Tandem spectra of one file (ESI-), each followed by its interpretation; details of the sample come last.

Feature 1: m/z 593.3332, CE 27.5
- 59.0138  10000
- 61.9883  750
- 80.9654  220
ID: Tentative composition C32H49O10-. Confidence 0.62.
Peak assignments: 59.0138: C2H3O2-

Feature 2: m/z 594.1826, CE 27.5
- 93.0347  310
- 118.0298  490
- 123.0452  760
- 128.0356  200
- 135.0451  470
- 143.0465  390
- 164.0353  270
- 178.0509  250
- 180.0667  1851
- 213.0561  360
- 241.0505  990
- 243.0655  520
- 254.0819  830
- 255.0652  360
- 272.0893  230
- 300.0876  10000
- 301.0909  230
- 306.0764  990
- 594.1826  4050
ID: Tentative composition C27H32NO14-. Confidence 0.59.
Peak assignments: 118.0298: C7H4NO-; 123.0452: C7H7O2-; 135.0451: C8H7O2-; 180.0667: C9H10NO3-; 241.0505: C14H9O4-; 254.0819: C15H12NO3-; 300.0876: C16H14NO5-; 594.1826: C27H32NO14- (precursor)

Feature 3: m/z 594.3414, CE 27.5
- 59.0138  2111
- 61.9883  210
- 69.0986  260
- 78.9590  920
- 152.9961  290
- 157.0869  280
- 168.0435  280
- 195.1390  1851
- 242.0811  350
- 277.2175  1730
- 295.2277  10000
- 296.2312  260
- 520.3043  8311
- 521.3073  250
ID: A weak lead: LPC 18:2;O, C26H50NO8P, [M+CH3COO]-. Confidence 0.86.
Peak assignments: 59.0138: C2H3O2-; 78.9590: O3P-; 195.1390: C12H19O2-; 277.2175: C18H29O2-; 295.2277: C18H31O3-; 520.3043: C25H47NO8P- loss of C3H6O2

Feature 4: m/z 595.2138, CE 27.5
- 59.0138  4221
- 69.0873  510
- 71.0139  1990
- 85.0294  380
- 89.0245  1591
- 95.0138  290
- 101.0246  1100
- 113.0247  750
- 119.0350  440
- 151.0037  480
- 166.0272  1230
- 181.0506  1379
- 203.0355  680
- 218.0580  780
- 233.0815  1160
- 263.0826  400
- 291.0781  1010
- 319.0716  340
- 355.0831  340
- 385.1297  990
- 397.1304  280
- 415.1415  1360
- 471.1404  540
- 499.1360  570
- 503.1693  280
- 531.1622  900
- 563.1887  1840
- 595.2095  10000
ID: Neutral losses: CH4O to 563.1887. By mass alone: 119.0350 C4H7O4-, 113.0247 C5H5O3-, 101.0246 C4H5O3-, 95.0138 C5H3O2-, 89.0245 C3H5O3-, 85.0294 C4H5O2-, 71.0139 C3H3O2-, 59.0138 C2H3O2-. Possible markers: 113.0247 (hexuronic acid or hexose fragment), 89.0245 (lactate).

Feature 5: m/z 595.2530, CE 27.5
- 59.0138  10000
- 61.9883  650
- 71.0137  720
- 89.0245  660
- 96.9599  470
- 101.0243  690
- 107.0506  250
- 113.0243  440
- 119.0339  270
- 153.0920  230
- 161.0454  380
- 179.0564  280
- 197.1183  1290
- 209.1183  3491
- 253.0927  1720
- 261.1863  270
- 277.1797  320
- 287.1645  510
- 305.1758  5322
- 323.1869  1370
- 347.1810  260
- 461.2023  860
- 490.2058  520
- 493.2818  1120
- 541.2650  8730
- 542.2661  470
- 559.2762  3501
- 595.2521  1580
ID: Candidate ion formulas, none certain: C27H44ClO12- (score 0.10, explains 89%). Neutral losses: HCl to 559.2762. By mass alone: 101.0243 C4H5O3-, 89.0245 C3H5O3-, 71.0137 C3H3O2-, 59.0138 C2H3O2-.

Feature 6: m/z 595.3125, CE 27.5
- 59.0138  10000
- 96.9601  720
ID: Tentative composition C31H47O11-. Confidence 0.89.
Peak assignments: 59.0138: C2H3O2-

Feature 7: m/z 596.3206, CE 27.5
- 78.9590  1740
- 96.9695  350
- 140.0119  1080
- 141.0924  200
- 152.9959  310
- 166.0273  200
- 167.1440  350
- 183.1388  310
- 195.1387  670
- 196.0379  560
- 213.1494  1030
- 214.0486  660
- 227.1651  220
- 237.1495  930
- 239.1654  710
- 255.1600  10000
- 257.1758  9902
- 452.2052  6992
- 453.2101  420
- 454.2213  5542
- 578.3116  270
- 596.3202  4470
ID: Tentative composition C27H51NO11P-. Confidence 0.67.
Peak assignments: 78.9590: O3P-; 140.0119: C2H7NO4P-; 195.1387: C12H19O2-; 196.0379: C5H11NO5P-; 213.1494: C12H21O3-; 214.0486: C5H13NO6P-; 237.1495: C14H21O3-; 239.1654: C14H23O3-; 255.1600: C14H23O4-; 257.1758: C14H25O4-; 452.2052: C19H35NO9P-; 454.2213: C19H37NO9P-; 596.3202: C27H51NO11P- (precursor)

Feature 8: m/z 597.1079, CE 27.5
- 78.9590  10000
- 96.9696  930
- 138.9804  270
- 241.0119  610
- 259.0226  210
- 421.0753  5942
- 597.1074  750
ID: Candidate ion formulas, none certain: C18H30O20P- (score 0.87, explains 92%). Assuming C18H30O20P-: peaks explained: 421.0753 C12H22O14P-, 241.0119 C6H10O8P-, 96.9696 H2O4P-, 78.9590 O3P-. Neutral losses: C6H8O6 to 421.0753.

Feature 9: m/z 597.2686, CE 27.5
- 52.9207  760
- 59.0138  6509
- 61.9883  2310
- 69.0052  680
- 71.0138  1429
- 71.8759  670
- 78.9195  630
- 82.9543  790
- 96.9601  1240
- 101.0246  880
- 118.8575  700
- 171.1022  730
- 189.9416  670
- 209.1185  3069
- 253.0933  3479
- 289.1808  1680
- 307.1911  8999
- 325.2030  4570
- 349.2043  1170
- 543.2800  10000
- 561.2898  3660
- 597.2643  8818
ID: By mass alone: 101.0246 C4H5O3-, 71.0138 C3H3O2-, 59.0138 C2H3O2-.

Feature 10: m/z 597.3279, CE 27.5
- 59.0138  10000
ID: Tentative composition C31H49O11-. Confidence 0.84.
Peak assignments: 59.0138: C2H3O2-
Chance of each structure for C30H48O9 [M+HCOO]-: Pladienolide D, CCC(O)C(C)C1OC1CC(C)(O)C=CC=C(C)C1OC(=O)CC(O)CCC(C)(O)C(OC(C)=O)C=CC1C 0.26; CCC1OC(CC(C)C=CC=C(C)C2OC(=O)CC(O)CCC(C)(O)C(OC(C)=O)C=CC2C)C(O)C1(C)O 0.05; CCC(O)C(C)C1OC1CC(C)C=CC=C(C)C1OC(=O)CC(O)CCC(O)(COC(C)=O)C(O)C=CC1C 0.04; CCC(O)C(C)C1OC1C(O)C(C)C=CC=C(C)C1OC(=O)CC(O)CCC(C)(O)C(OC(C)=O)C=CC1C 0.03; other 0.62

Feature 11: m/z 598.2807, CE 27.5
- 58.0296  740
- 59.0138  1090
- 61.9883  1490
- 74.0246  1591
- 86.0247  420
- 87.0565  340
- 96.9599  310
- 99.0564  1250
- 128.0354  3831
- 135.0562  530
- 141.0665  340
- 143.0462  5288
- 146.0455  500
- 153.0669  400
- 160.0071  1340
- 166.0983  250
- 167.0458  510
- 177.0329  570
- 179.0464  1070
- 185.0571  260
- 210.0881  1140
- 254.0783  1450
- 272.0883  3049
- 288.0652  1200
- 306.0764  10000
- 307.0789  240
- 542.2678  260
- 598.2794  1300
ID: Tentative composition C28H44N3O9S-. Likely class: Carboxylic acids and derivatives. Confidence 0.71.
Peak assignments: 58.0296: C2H4NO-; 59.0138: C2H3O2-; 74.0246: C2H4NO2-; 86.0247: C3H4NO2-; 99.0564: C4H7N2O-; 128.0354: C5H6NO3-; 135.0562: C7H7N2O-; 143.0462: C5H7N2O3-; 146.0455: C5H8NO4-; 153.0669: C7H9N2O2-; 160.0071: C5H6NO3S-; 167.0458: C7H7N2O3-; 179.0464: C8H7N2O3-; 210.0881: C9H12N3O3-; 254.0783: C10H12N3O5-; 288.0652: C15H12O6-•; 306.0764: C10H16N3O6S-; 598.2794: C28H44N3O9S- (precursor)

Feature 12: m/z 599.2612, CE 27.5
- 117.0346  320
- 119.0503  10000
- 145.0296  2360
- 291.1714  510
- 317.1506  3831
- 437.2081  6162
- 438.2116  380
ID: Candidate ion formulas, none certain: C31H39N2O10- (score 0.56, explains 88%). If right, neutral C31H40N2O10, [M-H]-. Assuming C31H39N2O10-: peaks explained: 437.2081 C25H29N2O5-, 317.1506 C17H21N2O4-, 291.1714 C16H23N2O3-, 145.0296 C9H5O2-, 119.0503 C8H7O-. Neutral losses: C6H10O5 to 437.2081.

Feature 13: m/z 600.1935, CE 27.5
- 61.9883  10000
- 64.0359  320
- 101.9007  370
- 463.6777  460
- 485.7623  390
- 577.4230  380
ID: Candidate ion formulas, none certain: C26H34NO15- (score 0.59, explains 51%); C30H36NO8P2- (score 0.10, explains 51%).

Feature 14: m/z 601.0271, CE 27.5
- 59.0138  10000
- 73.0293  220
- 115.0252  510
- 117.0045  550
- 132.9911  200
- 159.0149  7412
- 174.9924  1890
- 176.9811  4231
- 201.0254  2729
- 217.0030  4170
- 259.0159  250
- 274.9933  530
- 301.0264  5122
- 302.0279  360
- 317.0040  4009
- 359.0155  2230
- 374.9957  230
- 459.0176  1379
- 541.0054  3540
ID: Neutral losses: C2H4O2 to 541.0054. By mass alone: 59.0138 C2H3O2-.

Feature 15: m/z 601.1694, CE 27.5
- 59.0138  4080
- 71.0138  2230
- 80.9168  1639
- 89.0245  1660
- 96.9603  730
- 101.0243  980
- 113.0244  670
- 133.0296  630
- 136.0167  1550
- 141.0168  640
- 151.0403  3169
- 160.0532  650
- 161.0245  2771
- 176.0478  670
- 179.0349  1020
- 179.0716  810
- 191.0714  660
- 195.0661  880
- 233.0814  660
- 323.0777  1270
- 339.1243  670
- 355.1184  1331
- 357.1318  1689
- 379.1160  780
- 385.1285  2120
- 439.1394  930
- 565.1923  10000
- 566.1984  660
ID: [M+Cl]- of C27H34O13; a weak lead is Fraxiresinol 1-O-glucoside, COc1cc(C2OCC3(OC4OC(CO)C(O)C(O)C4O)C(c4cc(OC)c(O)c(OC)c4)OCC23)ccc1O or something close to it. Confidence 0.51.
Peak assignments: 59.0138: C2H3O2-; 71.0138: C3H3O2-; 89.0245: C3H5O3-; 101.0243: C4H5O3-; 113.0244: C5H5O3-; 133.0296: C8H5O2-; 136.0167: C7H4O3-•; 151.0403: C8H7O3-; 161.0245: C9H5O3-; 179.0349: C9H7O4-; 179.0716: C10H11O3-; 191.0714: C11H11O3-; 195.0661: C10H11O4-; 233.0814: C13H13O4-; 323.0777: C15H15O8-; 339.1243: C20H19O5-; 355.1184: C20H19O6-; 357.1318: C14H26ClO8-; 379.1160: C16H24ClO8-; 385.1285: C15H26ClO9-; 565.1923: C27H33O13- loss of HCl
Chance of each structure for C27H34O13 [M+Cl]-: Fraxiresinol 1-O-glucoside, COc1cc(C2OCC3(OC4OC(CO)C(O)C(O)C4O)C(c4cc(OC)c(O)c(OC)c4)OCC23)ccc1O 0.33; other 0.67

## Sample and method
Organism listed for the study: Sagittaria trifolia
MS platform: Q Exactive
Project: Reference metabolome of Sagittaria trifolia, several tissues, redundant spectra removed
